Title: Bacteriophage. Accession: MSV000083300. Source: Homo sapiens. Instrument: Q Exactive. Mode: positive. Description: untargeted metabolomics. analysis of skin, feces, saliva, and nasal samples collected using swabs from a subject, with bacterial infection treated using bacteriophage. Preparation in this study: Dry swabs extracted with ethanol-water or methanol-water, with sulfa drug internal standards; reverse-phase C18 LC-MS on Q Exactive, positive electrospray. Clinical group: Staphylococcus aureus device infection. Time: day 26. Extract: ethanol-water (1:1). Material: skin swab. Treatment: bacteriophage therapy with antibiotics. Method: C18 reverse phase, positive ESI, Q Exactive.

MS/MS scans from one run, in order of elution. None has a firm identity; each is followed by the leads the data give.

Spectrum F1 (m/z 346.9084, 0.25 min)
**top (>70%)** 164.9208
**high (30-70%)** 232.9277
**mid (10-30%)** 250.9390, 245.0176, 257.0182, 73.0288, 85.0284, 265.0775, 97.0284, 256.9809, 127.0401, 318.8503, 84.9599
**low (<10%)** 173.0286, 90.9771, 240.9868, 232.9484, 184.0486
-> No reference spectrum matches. Formula: undetermined. Small ions: 97.0284 C5H5O2+, 85.0284 C4H5O2+, 73.0288 C3H5O2+.

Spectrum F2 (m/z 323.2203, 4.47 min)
**top (>70%)** 323.2195
**mid (10-30%)** 305.2114, 287.2001, 99.0806, 81.0702, 107.0856, 153.0911, 95.0856, 93.0700
**low (<10%)** 111.0805, 133.1015, 125.0961, 109.1012, 121.1006, 151.1116, 71.0858, 165.0892, 145.1008
-> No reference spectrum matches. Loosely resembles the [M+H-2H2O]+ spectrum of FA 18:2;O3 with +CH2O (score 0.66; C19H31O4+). Formula: undetermined. Precursor loses 2 H2O to 287.2001. Small ions: 153.0911 C9H13O2+, 151.1116 C10H15O+, 145.1008 C11H13+, 133.1015 C10H13+, 125.0961 C8H13O+, 111.0805 C7H11O+, 109.1012 C8H13+, 107.0856 C8H11+, 99.0806 C6H11O+, 95.0856 C7H11+, 93.0700 C7H9+, 81.0702 C6H9+, 71.0858 C5H11+.

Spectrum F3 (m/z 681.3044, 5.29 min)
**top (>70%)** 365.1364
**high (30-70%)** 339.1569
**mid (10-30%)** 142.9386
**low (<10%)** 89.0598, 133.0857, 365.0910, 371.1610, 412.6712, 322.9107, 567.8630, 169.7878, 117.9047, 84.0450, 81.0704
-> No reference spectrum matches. Formula: undetermined. Small ions: 133.0857 C6H13O3+, 89.0598 C4H9O2+.

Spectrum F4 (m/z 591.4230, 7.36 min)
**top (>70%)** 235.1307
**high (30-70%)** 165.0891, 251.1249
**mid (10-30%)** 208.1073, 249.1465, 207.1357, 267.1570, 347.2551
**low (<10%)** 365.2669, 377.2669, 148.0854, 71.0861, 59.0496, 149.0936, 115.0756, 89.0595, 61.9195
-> Tentative composition C33H60NaO7+. Another ion of the same compound would help confirm this.
Fragment ions: 377.2669 = C21H38NaO4+; 365.2669 = C20H38NaO4+; 347.2551 = C20H36NaO3+; 267.1570 = C13H24NaO4+; 251.1249 = C12H20NaO4+; 249.1465 = C13H22NaO3+; 235.1307 = C12H20NaO3+; 207.1357 = C11H20NaO2+; 165.0891 = C8H14NaO2+; 149.0936 = C8H14NaO+; 115.0756 = C6H11O2+; 71.0861 = C5H11+; 59.0496 = C3H7O+
